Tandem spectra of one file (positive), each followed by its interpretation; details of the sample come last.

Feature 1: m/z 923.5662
  [91.0580, 17]
  [285.0099, 11]
  [299.0617, 13]
  [355.0703, 19] "C19H12N2NaO4+"
  [359.0289, 14]
  [537.2265, 100]
  [613.2425, 9] "C35H34N4NaO5+"
  [627.2182, 9]
  [645.2686, 24] "C36H38N4NaO6+"
  [923.5628, 10] "C56H76N4NaO6+ precursor"
Call: Likely formula C56H76N4O6 ([M+Na]+, ion C56H76N4NaO6+). Likely class: Tetrapyrroles and derivatives. This ion alone may not settle the call. Retention 766 s.

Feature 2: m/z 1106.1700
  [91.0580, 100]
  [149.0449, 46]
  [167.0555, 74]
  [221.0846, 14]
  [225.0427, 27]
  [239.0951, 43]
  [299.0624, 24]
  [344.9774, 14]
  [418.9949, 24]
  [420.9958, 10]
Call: Likely siloxane background ion. Retention 766 s.

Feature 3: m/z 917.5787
  [465.2287, 30]
  [503.2445, 100]
  [521.2552, 33]
  [547.2346, 27] "C33H31N4O4+"
  [552.2736, 33] "C33H36N4O4+•"
  [565.2448, 63] "C33H33N4O5+"
  [579.2606, 73] "C34H35N4O5+"
  [607.2552, 40] "C35H35N4O6+"
  [639.2816, 71] "C36H39N4O7+"
  [885.5524, 30] "C55H73N4O6+ (loss of CH4O)"
Call: Tentative composition C56H77N4O7+. Retention 768 s.
Ranked candidates for C56H76N4O7 [M+H]+: C=Cc1c(C)c2cc3nc(c4c5nc(cc6[nH]c(cc1[nH]2)c(C)c6CC)C(C)=C5C(=O)OC4(OC)C(=O)OC)C(CCC(=O)OCC=C(C)CCCC(C)CCCC(C)CCCC(C)C)C3C 0.27; C=Cc1c2[nH]c(c1C)C=C1N=C(C(=C(O)C(=O)OC)C3=NC(=CC4=NC(=C2)C(C)=C4CC)C(C)=C3C(=O)OC)C(CCC(=O)OCC=C(C)CCCC(C)CCCC(C)CCCC(C)C)C1C 0.04; other 0.69

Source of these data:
Source given for the study: environmental samples
Acquired on: Q Exactive
Preparation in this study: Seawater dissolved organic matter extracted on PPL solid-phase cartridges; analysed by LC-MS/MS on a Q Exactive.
Sample: material: seawater dissolved organic matter (PPL extract); setting: coastal survey (SMART); extract: PPL solid phase extraction
Data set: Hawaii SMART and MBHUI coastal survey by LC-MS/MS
Tags: DOM, Hawaii, Non-targeted LC-MS/MS
Repository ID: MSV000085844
